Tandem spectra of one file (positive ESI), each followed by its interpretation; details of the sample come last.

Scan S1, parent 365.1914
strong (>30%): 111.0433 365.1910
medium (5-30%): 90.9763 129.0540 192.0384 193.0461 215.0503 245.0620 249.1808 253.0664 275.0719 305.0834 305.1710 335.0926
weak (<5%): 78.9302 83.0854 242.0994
C18H30NaO6+; most likely C18H30O6 as [M+Na]+. No structure assigned. Retention 10.6 min.
Assigned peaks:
  83.0854 = C6H11+
  111.0433 = C6H7O2+
  129.0540 = C6H9O3+
  192.0384 = C8H9NaO4+•
  193.0461 = C8H10NaO4+ (C10H20O2 lost)
  249.1808 = C14H26NaO2+ (C4H4O4 lost)
  253.0664 = C10H14NaO6+ (C8H16 lost)
  305.1710 = C16H26NaO4+ (C2H4O2 lost)
  365.1910 = C18H30NaO6+ precursor

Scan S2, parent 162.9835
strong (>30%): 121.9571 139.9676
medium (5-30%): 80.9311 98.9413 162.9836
Reads as inorganic or metal-containing ion. Retention 10.0 min.

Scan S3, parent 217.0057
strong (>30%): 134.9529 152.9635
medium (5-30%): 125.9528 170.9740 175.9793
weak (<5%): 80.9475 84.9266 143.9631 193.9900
Reads as inorganic or metal-containing ion. Retention 9.7 min.

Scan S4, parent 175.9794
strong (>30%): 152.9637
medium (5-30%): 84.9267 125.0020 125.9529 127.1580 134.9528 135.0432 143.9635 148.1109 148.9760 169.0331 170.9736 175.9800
Reads as inorganic or metal-containing ion. Retention 10.0 min.

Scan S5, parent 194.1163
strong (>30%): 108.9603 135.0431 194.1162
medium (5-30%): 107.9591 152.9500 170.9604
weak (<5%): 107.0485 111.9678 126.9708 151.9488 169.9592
Composition C11H16NO2+; not identified further. Retention 9.8 min.

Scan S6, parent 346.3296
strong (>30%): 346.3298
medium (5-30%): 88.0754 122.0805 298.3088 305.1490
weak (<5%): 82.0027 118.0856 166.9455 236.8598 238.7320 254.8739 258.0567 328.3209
No confident formula. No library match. Retention 9.5 min.

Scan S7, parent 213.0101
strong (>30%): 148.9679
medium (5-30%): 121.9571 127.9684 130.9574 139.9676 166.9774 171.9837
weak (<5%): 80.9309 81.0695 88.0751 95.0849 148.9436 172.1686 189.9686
Reads as inorganic or metal-containing ion. Retention 9.6 min.

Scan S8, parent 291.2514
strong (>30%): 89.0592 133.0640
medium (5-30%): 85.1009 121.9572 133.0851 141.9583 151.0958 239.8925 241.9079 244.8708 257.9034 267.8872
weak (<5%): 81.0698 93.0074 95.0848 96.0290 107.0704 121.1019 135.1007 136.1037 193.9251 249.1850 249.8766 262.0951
Composition C16H35O4+; not identified further. A better scan would help confirm this. Retention 10.2 min.

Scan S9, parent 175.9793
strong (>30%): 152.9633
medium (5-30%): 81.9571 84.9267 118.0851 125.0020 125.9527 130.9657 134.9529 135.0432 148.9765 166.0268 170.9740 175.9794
Reads as inorganic or metal-containing ion. Retention 9.7 min.

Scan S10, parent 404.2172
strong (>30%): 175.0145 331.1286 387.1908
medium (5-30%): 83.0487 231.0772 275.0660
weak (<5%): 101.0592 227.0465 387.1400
Reads as metal adduct ion. Retention 9.4 min.

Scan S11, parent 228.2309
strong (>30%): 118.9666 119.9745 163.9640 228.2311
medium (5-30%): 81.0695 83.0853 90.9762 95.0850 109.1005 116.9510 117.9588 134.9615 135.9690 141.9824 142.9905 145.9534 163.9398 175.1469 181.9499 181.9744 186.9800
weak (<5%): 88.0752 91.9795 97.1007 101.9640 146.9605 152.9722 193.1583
Composition C14H30NO+; not identified further. Much of the strong signal is not assigned to this ion. Retention 10.6 min.

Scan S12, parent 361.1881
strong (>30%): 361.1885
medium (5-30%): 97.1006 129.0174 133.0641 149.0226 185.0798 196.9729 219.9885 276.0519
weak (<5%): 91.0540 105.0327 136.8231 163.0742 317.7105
No confident formula. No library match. Retention 10.5 min.

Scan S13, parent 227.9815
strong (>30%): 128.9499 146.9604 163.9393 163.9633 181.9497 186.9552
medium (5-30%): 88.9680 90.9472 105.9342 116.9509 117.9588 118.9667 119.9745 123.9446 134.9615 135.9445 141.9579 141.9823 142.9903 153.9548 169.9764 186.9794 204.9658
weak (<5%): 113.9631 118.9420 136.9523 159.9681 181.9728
Reads as inorganic or metal-containing ion. Retention 9.5 min.

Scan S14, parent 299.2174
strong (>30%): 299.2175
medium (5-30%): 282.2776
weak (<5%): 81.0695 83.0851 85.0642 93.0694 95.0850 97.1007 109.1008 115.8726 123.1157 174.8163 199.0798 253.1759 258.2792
Composition C15H32NaO4+; not identified further. Another ion of the same compound would help confirm this. Retention 9.8 min.
Assigned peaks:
  81.0695 = C6H9+
  83.0851 = C6H11+
  85.0642 = C5H9O+
  93.0694 = C7H9+
  95.0850 = C7H11+
  97.1007 = C7H13+
  109.1008 = C8H13+ (C7H19NaO4 lost)
  123.1157 = C9H15+ (C6H17NaO4 lost)
  253.1759 = C13H26NaO3+ (C2H6O lost)
  299.2175 = C15H32NaO4+ precursor

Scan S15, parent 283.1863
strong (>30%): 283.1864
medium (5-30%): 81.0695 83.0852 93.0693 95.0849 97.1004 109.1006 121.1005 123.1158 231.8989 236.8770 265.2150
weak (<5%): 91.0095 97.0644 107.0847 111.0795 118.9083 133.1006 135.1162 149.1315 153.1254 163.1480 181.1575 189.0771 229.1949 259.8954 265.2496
Tentative composition C14H28NaO4+. A better scan would help confirm this. Retention 10.2 min.
Assigned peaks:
  81.0695 = C6H9+
  83.0852 = C6H11+
  93.0693 = C7H9+ (C7H19NaO4 lost)
  95.0849 = C7H11+ (C7H17NaO4 lost)
  97.0644 = C6H9O+ (C8H19NaO3 lost)
  97.1004 = C7H13+ (C7H15NaO4 lost)
  107.0847 = C8H11+ (C6H17NaO4 lost)
  109.1006 = C8H13+ (C6H15NaO4 lost)
  111.0795 = C7H11O+ (C7H17NaO3 lost)
  121.1005 = C9H13+ (C5H15NaO4 lost)
  123.1158 = C9H15+ (C5H13NaO4 lost)
  133.1006 = C10H13+ (C4H15NaO4 lost)
  135.1162 = C10H15+ (C4H13NaO4 lost)
  149.1315 = C11H17+ (C3H11NaO4 lost)
  163.1480 = C12H19+ (C2H9NaO4 lost)
  181.1575 = C12H21O+ (C2H7NaO3 lost)
  283.1864 = C14H28NaO4+ precursor

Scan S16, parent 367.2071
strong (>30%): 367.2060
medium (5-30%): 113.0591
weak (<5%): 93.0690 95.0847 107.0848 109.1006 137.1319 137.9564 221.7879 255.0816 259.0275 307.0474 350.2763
Tentative composition C18H32NaO6+. Another ion of the same compound would help confirm this. Retention 10.4 min.
Assigned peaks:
  93.0690 = C7H9+
  95.0847 = C7H11+
  107.0848 = C8H11+
  109.1006 = C8H13+
  113.0591 = C6H9O2+
  137.1319 = C10H17+
  255.0816 = C10H16NaO6+ (C8H16 lost)
  367.2060 = C18H32NaO6+ precursor

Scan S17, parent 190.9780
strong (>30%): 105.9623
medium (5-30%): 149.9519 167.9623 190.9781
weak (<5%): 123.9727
Reads as inorganic or metal-containing ion. Retention 10.0 min.

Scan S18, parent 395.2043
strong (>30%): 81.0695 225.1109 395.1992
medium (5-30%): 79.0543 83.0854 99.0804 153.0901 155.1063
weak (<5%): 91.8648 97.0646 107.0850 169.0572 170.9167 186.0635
Candidate ion formulas, none certain: C21H31O7+ (62% of fragment height). If right, neutral C21H30O7, [M+H]+. If C21H31O7+: peaks explained: 225.1109 C12H17O4+, 155.1063 C9H15O2+, 153.0901 C9H13O2+, 99.0804 C6H11O+, 97.0646 C6H9O+, 83.0854 C6H11+, 81.0695 C6H9+, 79.0543 C6H7+. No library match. Retention 10.4 min.

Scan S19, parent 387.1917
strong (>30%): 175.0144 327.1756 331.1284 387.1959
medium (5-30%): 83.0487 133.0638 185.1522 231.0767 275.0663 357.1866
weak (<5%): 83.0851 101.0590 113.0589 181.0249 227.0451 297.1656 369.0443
Neutral losses: C4H8 to 331.1284. No confident formula. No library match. Retention 10.5 min.

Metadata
Instrument: Q Exactive
Run type: blank
Title: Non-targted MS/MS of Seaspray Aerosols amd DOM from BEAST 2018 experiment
Tags: DOM, Seaspray, Aerosol
